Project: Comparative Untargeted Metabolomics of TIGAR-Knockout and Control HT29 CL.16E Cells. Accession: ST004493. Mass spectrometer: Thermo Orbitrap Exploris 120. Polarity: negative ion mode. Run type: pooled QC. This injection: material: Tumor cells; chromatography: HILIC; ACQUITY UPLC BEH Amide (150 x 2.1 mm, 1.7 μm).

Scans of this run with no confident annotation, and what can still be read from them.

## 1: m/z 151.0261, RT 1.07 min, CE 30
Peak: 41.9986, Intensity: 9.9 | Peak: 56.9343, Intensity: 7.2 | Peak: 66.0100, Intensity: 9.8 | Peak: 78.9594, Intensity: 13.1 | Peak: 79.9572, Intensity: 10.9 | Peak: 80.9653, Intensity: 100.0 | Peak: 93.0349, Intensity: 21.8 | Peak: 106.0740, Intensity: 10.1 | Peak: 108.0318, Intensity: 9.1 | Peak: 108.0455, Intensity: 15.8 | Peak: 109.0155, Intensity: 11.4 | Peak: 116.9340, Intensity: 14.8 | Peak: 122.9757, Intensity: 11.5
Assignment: Likely formula C5H4N4O2 ([M-H]-, ion C5H3N4O2-). Some main peaks are unassigned, so the spectrum may be mixed.

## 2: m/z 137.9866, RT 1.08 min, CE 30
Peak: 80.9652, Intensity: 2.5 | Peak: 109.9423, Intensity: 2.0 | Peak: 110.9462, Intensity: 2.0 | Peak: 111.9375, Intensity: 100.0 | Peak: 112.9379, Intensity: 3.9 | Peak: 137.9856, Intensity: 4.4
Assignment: Reads as inorganic or metal-containing ion. Estimated probability 0.80. The spectrum may be mixed.

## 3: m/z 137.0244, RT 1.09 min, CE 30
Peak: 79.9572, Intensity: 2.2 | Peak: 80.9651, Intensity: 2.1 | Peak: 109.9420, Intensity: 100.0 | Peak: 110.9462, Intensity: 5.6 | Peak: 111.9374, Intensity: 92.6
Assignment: Likely formula C7H6O3 ([M-H]-, ion C7H5O3-). Some main peaks are unassigned, so the spectrum may be mixed.
